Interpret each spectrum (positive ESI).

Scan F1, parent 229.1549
229.1551|100[precursor] 170.0813|2[C8H12NO3+ (C3H9N lost)] 165.0546|1 158.0247|1 142.0865|27[C7H12NO2+ (C4H9NO lost)] 137.0599|1 127.0398|1[C6H7O3+] 124.0759|3[C7H10NO+] 116.0707|1 114.0916|1[C6H12NO+] 114.0553|3[C5H8NO2+] 98.0602|1 97.0285|1 85.0285|1 70.0655|16[C4H8N+]
Interpretation: Tentatively Tmap, CC(C(=O)N1CCCC1C(=O)[O-])[N+](C)(C)C (C11H21N2O3, [M]+). Likely class: Carboxylic acids and derivatives. Observed at 141 s.
Candidates for C11H20N2O3 [M]+, with the chance of each: Tmap, CC(C(=O)N1CCCC1C(=O)[O-])[N+](C)(C)C: 68% | none of these: 32%

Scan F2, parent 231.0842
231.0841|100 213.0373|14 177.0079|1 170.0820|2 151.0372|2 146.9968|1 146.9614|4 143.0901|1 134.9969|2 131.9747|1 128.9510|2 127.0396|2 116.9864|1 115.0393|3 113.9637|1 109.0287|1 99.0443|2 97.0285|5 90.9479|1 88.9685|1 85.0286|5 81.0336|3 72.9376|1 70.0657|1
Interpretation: C8H16NaO6+; most likely C8H16O6 as [M+Na]+. No structure assigned. Observed at 135 s.

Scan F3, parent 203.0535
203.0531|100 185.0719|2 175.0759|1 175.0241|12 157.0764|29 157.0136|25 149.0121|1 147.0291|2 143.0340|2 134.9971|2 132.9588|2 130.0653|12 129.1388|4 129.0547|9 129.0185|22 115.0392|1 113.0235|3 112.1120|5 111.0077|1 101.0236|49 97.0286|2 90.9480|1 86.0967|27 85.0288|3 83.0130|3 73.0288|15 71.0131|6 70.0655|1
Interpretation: By mass alone: 157.0764 C10H9N2+, 157.0136 C6H5O5+, 129.0547 C6H9O3+, 129.0185 C5H5O4+, 113.0235 C5H5O3+, 101.0236 C4H5O3+, 85.0288 C4H5O2+, 83.0130 C4H3O2+, 73.0288 C3H5O2+, 71.0131 C3H3O2+. No formula scored well. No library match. Observed at 118 s.

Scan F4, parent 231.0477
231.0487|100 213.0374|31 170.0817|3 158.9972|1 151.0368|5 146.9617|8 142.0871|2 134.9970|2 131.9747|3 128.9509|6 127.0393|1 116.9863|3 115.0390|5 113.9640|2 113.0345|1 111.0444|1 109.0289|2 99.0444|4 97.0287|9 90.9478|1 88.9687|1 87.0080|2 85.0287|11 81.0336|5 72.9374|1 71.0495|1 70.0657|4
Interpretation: Losses from the precursor: H2O to 213.0374. By mass alone: 115.0390 C5H7O3+, 99.0444 C5H7O2+, 87.0080 C3H3O3+, 85.0287 C4H5O2+, 81.0336 C5H5O+. No formula scored well. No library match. Observed at 135 s.

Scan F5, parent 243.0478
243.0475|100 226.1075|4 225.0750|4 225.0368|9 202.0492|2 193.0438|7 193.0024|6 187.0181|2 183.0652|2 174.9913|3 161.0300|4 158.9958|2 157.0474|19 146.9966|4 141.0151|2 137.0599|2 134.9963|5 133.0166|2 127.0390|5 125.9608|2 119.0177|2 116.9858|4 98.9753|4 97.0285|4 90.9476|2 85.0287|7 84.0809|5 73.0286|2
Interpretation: Losses from the precursor: H2O to 225.0368, C3H2O3 to 157.0474. By mass alone: 127.0390 C6H7O3+, 97.0285 C5H5O2+, 85.0287 C4H5O2+, 73.0286 C3H5O2+. No formula scored well. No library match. Observed at 143 s.

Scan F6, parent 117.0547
117.0548|56[precursor] 115.0543|12 108.9585|5 99.0442|87[C5H7O2+ (H2O lost)] 98.9842|3 98.9757|6 97.0079|4 94.9437|4 93.9461|3 91.0544|5 90.9476|8 89.0233|3 87.0444|4[C4H7O2+ (CH2O lost)] 81.0337|17[C5H5O+ (2 H2O lost)] 76.9333|4 73.0288|59[C3H5O2+ (C2H4O lost)] 72.9375|5 71.9297|3 71.0495|100[C4H7O+ (CH2O2 lost)] 71.0131|7[C3H3O2+ (C2H6O lost)]
Interpretation: C5H9O3+; most likely C5H8O3 as [M+H]+. No structure assigned. Observed at 129 s.

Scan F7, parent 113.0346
113.0346|100[precursor] 96.0081|27[C4H2NO2+ (NH3 lost)] 95.0128|42 72.9374|1 71.9405|1 71.9296|2 70.0291|39[C3H4NO+ (HNCO lost)]
Interpretation: Composition C4H5N2O2+; not identified further. Observed at 136 s.

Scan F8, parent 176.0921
176.0921|4[precursor] 159.0653|2 131.0341|5[C5H7O4+ (C2H7N lost)] 130.0865|33[C6H12NO2+ (CH2O2 lost)] 130.0501|29[C5H8NO3+ (C2H6O lost)] 102.0551|2 85.0287|5[C4H5O2+ (C3H9NO2 lost)] 84.0446|100[C4H6NO+ (C3H8O3 lost)]
Interpretation: Likely Poly(gamma-ethyl L-glutamate), CCOC(=O)CCC(N)C(=O)O (C7H13NO4, [M+H]+). Likely class: Carboxylic acids and derivatives. Observed at 122 s.
Candidates for C7H13NO4 [M+H]+, with the chance of each: Poly(gamma-ethyl L-glutamate), CCOC(=O)CCC(N)C(=O)O: 77% | none of these: 23%

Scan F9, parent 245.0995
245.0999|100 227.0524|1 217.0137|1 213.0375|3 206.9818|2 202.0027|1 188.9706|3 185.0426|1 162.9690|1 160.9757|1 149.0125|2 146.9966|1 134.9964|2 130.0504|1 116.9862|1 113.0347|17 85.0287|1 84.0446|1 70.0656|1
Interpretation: By mass alone: 113.0347 C4H5N2O2+, 70.0656 C4H8N+. No formula scored well. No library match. Observed at 139 s.

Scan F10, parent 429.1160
267.1102|5 267.0842|100[C11H16NaO6+] 266.0770|13[C11H15NaO6+•] 205.0477|97[C9H10NaO4+] 185.0427|11[C6H10NaO5+]
Interpretation: Tentative composition C20H22NaO9+. Observed at 120 s.

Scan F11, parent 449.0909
449.0906|100[precursor] 431.0804|3[C15H20NaO13+ (H2O lost)] 389.0697|13[C13H18NaO12+ (C2H4O2 lost)] 375.0541|4[C12H16NaO12+ (C3H6O2 lost)] 359.0596|2[C12H16NaO11+ (C3H6O3 lost)] 357.0429|2[C12H14NaO11+ (C3H8O3 lost)] 329.0468|1[C11H14NaO10+] 327.0317|1[C11H12NaO10+] 285.0582|4[C10H14NaO8+] 243.0478|17[C8H12NaO7+] 229.0324|7[C7H10NaO7+] 227.0532|1[C8H12NaO6+] 225.0365|2[C8H10NaO6+] 212.0287|2 195.0266|1[C7H8NaO5+] 169.0109|1[C5H6NaO5+] 85.0285|1[C4H5O2+]
Interpretation: Tentative composition C15H22NaO14+. Observed at 136 s.

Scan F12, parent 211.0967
211.0971|4[precursor] 193.0498|2 183.0653|8[C9H11O4+ (C2H4 lost)] 181.0862|29[C10H13O3+ (CH2O lost)] 167.0705|100[C9H11O3+ (C2H4O lost)] 166.0628|7 161.0599|4[C10H9O2+ (CH6O2 lost)] 149.0600|33[C9H9O2+ (C2H6O2 lost)] 141.0549|3 137.0598|4 133.0648|4 123.0442|5[C7H7O2+ (C4H8O2 lost)] 121.0649|17[C8H9O+ (C3H6O3 lost)] 105.0698|3 103.0543|7[C8H7+] 95.0493|5[C6H7O+] 93.0700|9[C7H9+] 91.0543|8[C7H7+]
Interpretation: Composition C11H15O4+; not identified further. This scan alone may not settle the call. Observed at 139 s.

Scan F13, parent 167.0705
167.0704|100[precursor] 152.0470|4[C8H8O3+•] 150.0916|19 149.0603|8[C9H9O2+ (H2O lost)] 149.0231|4 139.0758|4[C8H11O2+ (CO lost)] 135.0441|7[C8H7O2+ (CH4O lost)] 125.0599|7[C7H9O2+ (C2H2O lost)] 124.0524|7[C7H8O2+•] 123.0442|17[C7H7O2+ (C2H4O lost)] 122.0602|10 121.0650|13[C8H9O+ (CH2O2 lost)] 121.0283|18[C7H5O2+ (C2H6O lost)] 111.0803|3[C7H11O+ (C2O2 lost)] 111.0442|5[C6H7O2+ (C3H4O lost)] 109.0286|7[C6H5O2+ (C3H6O lost)] 107.0855|2 107.0493|16[C7H7O+ (C2H4O2 lost)] 103.0391|10[C4H7O3+ (C5H4 lost)] 97.0285|2[C5H5O2+ (C4H6O lost)] 95.0493|7[C6H7O+ (C3H4O2 lost)] 93.0700|6[C7H9+ (C2H2O3 lost)] 91.0544|5[C7H7+ (C2H4O3 lost)] 85.0288|4[C4H5O2+ (C5H6O lost)] 83.0494|5[C5H7O+ (C4H4O2 lost)] 81.0337|3[C5H5O+ (C4H6O2 lost)] 79.0545|10[C6H7+ (C3H4O3 lost)] 78.0467|7[C6H6+•]
Interpretation: C9H11O3+; most likely C9H10O3 as [M+H]+. No structure assigned. Observed at 135 s.

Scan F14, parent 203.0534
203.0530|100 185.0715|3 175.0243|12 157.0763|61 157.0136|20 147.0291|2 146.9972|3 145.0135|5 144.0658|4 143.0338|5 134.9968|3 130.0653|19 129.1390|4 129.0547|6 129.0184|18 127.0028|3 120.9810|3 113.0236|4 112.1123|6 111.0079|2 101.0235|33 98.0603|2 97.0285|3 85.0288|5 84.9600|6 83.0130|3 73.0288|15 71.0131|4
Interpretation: Tentative composition C6H12NaO6+. This scan alone may not settle the call. Observed at 138 s.

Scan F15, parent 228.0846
228.0846|100[precursor] 210.1131|4 210.0738|22[C8H13NNaO4+ (H2O lost)] 210.0537|1 182.1172|1 182.0965|6 182.0797|4[C7H13NNaO3+ (CH2O2 lost)] 178.0580|2 177.0070|1 168.0741|8 167.0707|1 158.9966|2 146.9966|4 140.0713|1[C7H10NO2+ (CH5NaO3 lost)] 137.0600|2[C8H9O2+ (H6NNaO3 lost)] 136.0759|1[C8H10NO+ (H5NaO4 lost)] 134.9967|5 128.9862|1 116.9858|5 114.0254|1 111.0441|1[C6H7O2+] 98.9756|2 97.0283|3[C5H5O2+] 86.0602|2[C4H8NO+] 85.0287|3[C4H5O2+] 73.0286|3[C3H5O2+] 71.0496|1[C4H7O+] 70.0655|1[C4H8N+]
Interpretation: C8H15NNaO5+; most likely C8H15NO5 as [M+Na]+. No structure assigned. This scan alone may not settle the call. Observed at 141 s.

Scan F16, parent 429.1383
429.1381|100[precursor] 337.0908|1 267.0842|13[C11H16NaO6+] 266.0772|2[C11H15NaO6+•] 205.0476|12[C9H10NaO4+] 185.0420|1[C6H10NaO5+]
Interpretation: [M+Na]+ of C17H26O11; a weak lead is COc1cc(C(O)C(O)CO)cc(OC)c1OC1OC(CO)C(O)C(O)C1O or something close to it. Likely class: Organooxygen compounds. Observed at 123 s.
Candidates for C17H26O11 [M+Na]+, with the chance of each: COc1cc(C(O)C(O)CO)cc(OC)c1OC1OC(CO)C(O)C(O)C1O: 69% | none of these: 31%

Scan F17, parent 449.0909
449.0903|100[precursor] 431.0811|4[C15H20NaO13+ (H2O lost)] 389.0693|6[C13H18NaO12+ (C2H4O2 lost)] 375.0542|14[C12H16NaO12+ (C3H6O2 lost)] 359.0604|1 357.0428|1[C12H14NaO11+ (C3H8O3 lost)] 329.0486|1[C11H14NaO10+] 313.0154|1 299.0740|3[C11H16NaO8+] 287.0724|1 285.0583|2[C10H14NaO8+] 245.0620|1 243.0479|10[C8H12NaO7+] 229.0324|18[C7H10NaO7+] 227.0521|1[C8H12NaO6+] 226.0453|2 225.0378|2[C8H10NaO6+] 213.0369|1[C7H10NaO6+] 212.0292|1 169.0111|1
Interpretation: Tentative composition C15H22NaO14+. Observed at 117 s.

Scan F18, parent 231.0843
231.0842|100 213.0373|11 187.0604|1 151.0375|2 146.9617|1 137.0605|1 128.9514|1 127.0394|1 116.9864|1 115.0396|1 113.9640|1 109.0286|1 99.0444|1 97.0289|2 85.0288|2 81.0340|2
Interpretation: C8H16NaO6+; most likely C8H16O6 as [M+Na]+. No structure assigned. Observed at 126 s.

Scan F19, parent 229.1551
229.1551|100[precursor] 219.0175|2 207.0181|1 191.0245|1 172.0313|8 170.0815|2[C8H12NO3+ (C3H9N lost)] 167.0233|2 163.0261|7 154.0207|2 149.0125|6 146.9962|1 142.0865|26[C7H12NO2+ (C4H9NO lost)] 141.0309|3 141.0185|1 140.0232|2 134.9968|2 131.0018|1 127.0397|1[C6H7O3+] 124.0759|3[C7H10NO+] 116.9859|2 116.0708|1[C5H10NO2+] 114.0551|3[C5H8NO2+] 98.9755|2 97.0285|3[C5H5O2+] 85.0287|3[C4H5O2+] 73.0288|2[C3H5O2+] 71.0496|3[C4H7O+] 70.0655|16[C4H8N+]
Interpretation: C11H21N2O3+; most likely C11H20N2O3 as [M+H]+. No structure assigned. Likely class: Carboxylic acids and derivatives. Observed at 123 s.

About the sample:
Study organism: Solanum lycopersicum
MS platform: Q Exactive
Extract: methanol-water (1:1)
Method: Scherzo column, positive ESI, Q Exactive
Project: Tomato Endophyte Positive Mode
